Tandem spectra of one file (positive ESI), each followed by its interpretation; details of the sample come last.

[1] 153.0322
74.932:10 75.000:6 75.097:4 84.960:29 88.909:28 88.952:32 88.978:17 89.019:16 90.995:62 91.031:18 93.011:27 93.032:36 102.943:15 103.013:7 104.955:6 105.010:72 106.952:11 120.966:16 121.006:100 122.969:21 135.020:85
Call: Tentative composition C4H10O4P+. (p = 0.68). It comes off at 1085 s.
Peak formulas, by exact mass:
  135.020 C4H8O3P+
  121.006 C3H6O3P+

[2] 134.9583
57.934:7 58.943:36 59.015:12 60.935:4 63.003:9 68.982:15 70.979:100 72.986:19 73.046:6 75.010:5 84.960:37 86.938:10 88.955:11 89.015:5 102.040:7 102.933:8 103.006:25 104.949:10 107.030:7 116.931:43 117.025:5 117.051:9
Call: Reads as inorganic or metal-containing ion. (p = 0.80). It comes off at 1086 s.

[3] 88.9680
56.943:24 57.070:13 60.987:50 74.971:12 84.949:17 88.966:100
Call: Reads as inorganic or metal-containing ion. (p = 0.65). It comes off at 1087 s.

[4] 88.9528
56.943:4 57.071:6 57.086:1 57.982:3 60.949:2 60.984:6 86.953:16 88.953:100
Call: Reads as inorganic or metal-containing ion. (p = 0.80). It comes off at 1088 s.

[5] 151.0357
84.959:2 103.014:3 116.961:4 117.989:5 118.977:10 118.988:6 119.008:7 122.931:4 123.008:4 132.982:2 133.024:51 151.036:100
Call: Ion C3H7N2O5+, likely [M+H]+ of C3H6N2O5; structure open. A better scan would help confirm this. (p = 0.71). It comes off at 1090 s.
Peak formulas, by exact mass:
  151.036 C3H7N2O5+ precursor
  133.024 C3H5N2O4+
  103.014 C2H3N2O3+

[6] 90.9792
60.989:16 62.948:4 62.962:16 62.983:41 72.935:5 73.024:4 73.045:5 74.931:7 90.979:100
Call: Reads as inorganic or metal-containing ion. (p = 0.65). It comes off at 1091 s.

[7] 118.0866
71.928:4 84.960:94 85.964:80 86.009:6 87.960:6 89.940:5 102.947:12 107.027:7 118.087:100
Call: Reads as inorganic or metal-containing ion. (p = 0.80). It comes off at 1094 s.

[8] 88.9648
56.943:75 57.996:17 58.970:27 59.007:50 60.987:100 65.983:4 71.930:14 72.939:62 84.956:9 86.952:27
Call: Reads as inorganic or metal-containing ion. (p = 0.80). It comes off at 1095 s.

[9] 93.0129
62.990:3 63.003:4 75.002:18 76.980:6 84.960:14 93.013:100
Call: Reads as inorganic or metal-containing ion. A better scan would help confirm this. (p = 0.78). It comes off at 1096 s.

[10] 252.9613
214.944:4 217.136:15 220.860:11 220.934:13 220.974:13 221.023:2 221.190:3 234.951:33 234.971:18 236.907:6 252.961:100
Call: Reads as inorganic or metal-containing ion. (p = 0.65). It comes off at 1097 s.

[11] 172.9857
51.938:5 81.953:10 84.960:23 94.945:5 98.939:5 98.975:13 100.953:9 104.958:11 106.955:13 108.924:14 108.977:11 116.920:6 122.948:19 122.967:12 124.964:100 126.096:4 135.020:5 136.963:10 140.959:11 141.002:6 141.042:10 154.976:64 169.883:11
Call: Reads as inorganic or metal-containing ion. (p = 0.80). It comes off at 1097 s.

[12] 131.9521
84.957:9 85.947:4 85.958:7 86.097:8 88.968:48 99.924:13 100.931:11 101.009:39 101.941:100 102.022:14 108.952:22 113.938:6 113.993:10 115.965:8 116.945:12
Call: Reads as inorganic or metal-containing ion. (p = 0.65). It comes off at 1098 s.

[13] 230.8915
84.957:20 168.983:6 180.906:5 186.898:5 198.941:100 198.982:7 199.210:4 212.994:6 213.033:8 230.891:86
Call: Reads as inorganic or metal-containing ion. (p = 0.65). It comes off at 1100 s.

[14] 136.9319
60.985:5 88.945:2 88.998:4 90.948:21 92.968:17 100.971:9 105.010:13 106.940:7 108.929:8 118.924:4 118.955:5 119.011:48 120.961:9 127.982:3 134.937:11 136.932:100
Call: Reads as inorganic or metal-containing ion. (p = 0.80). It comes off at 1101 s.

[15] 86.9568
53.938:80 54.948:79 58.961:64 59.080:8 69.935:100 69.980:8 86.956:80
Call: Reads as inorganic or metal-containing ion. (p = 0.65). It comes off at 1101 s.

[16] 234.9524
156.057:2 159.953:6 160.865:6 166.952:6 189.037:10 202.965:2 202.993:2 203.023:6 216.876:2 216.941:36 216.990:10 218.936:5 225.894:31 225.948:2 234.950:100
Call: Reads as inorganic or metal-containing ion. (p = 0.65). It comes off at 1101 s.

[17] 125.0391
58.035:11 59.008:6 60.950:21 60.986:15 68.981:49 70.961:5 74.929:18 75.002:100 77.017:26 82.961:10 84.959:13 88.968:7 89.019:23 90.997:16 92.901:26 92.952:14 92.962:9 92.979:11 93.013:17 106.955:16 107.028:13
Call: Likely aluminium adduct ion: AlC2H10O4+. A better scan would help confirm this. (p = 0.78). It comes off at 1103 s.

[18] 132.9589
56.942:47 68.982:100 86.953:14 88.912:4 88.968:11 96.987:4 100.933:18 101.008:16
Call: Reads as inorganic or metal-containing ion. (p = 0.80). It comes off at 1104 s.

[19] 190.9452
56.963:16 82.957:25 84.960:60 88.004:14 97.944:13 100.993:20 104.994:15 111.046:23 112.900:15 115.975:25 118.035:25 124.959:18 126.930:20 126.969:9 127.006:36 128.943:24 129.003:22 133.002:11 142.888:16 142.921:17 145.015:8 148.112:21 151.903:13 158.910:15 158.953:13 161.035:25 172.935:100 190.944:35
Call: Reads as inorganic or metal-containing ion. (p = 0.65). It comes off at 1106 s.

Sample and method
Organism or sample type: Mus musculus
Mass spectrometer: 6545 Q-TOF LC/MS
Study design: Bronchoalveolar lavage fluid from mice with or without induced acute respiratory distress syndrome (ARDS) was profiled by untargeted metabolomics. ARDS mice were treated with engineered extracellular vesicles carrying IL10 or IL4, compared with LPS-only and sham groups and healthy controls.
Run details: health: ARDS model; extract: chloroform-methanol-water (1:3:1); material: bronchoalveolar lavage fluid; latitude and longitude as deposited: 40.00 N, 83.02 W; treatment: LPS-induced ARDS, no EV
Dataset: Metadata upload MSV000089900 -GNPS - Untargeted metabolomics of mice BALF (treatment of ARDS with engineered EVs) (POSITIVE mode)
